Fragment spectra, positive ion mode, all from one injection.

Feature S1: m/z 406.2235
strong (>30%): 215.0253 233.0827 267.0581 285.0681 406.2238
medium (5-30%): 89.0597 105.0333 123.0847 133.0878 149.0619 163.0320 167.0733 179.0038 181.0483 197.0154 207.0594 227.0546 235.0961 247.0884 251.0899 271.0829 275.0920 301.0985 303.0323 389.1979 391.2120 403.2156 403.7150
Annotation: Ion formula probably C22H32NO6+. Another ion of the same compound would help confirm this. Retention 3.7 min.

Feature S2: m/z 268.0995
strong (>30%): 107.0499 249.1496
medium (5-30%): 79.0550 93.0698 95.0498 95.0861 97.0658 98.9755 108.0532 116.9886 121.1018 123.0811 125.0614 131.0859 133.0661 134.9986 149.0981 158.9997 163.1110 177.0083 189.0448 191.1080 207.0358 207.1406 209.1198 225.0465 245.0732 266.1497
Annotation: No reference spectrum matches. Formula: undetermined. Fragments with one fitting formula: 125.0614 C7H9O2+, 121.1018 C9H13+, 79.0550 C6H7+. Retention 3.6 min.

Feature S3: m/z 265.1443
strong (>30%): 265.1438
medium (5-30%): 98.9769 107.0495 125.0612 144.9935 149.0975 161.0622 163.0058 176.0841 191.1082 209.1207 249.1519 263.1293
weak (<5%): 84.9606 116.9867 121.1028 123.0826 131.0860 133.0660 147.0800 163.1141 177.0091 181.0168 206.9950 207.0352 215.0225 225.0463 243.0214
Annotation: Composition C15H21O4+; not identified further. Retention 3.6 min.

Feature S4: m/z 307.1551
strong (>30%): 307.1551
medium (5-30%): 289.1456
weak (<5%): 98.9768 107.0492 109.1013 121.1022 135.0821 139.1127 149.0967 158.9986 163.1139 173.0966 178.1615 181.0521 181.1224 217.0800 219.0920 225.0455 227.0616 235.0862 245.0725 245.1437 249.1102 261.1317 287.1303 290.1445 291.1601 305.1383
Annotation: Ion formula probably C15H24NaO5+. A better scan would help confirm this. Retention 3.6 min.

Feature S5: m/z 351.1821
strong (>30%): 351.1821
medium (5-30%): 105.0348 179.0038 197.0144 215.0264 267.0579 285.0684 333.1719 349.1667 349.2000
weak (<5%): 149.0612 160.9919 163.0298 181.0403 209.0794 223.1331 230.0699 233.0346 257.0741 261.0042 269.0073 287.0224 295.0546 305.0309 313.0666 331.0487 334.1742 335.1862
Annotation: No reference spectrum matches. Formula: undetermined. Losses from the precursor: H2O to 333.1719. Retention 3.7 min.

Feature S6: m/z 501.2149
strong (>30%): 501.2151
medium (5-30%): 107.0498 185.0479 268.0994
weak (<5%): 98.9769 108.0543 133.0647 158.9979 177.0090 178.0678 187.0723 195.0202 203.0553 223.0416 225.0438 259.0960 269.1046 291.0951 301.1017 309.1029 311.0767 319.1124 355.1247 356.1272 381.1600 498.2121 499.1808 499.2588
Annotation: Likely formula C25H34O9 ([M+Na]+, ion C25H34NaO9+). Retention 3.6 min.

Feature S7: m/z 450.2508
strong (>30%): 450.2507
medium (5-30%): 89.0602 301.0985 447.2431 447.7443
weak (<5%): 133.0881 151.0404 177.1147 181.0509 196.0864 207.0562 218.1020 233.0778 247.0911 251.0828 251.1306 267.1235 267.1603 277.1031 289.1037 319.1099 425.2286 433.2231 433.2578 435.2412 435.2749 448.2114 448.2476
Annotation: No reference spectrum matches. Formula: undetermined. Losses from the precursor: NH3 to 433.2231. Fragments with one fitting formula: 89.0602 C4H9O2+. Retention 3.8 min.

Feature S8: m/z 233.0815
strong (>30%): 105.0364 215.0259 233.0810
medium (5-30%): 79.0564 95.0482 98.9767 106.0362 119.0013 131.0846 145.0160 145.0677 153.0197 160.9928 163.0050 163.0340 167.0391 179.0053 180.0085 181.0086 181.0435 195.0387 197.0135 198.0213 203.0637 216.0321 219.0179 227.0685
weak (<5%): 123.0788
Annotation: Ion formula probably C11H14NaO4+. The call may need more than this one scan. Much of the strong signal is not assigned to this ion. Retention 3.7 min.

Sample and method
Organism: Homo sapiens
MS platform: impact
Run details: method: C18 RP-UHPLC, positive mode, Bruker Maxis Impact
Project: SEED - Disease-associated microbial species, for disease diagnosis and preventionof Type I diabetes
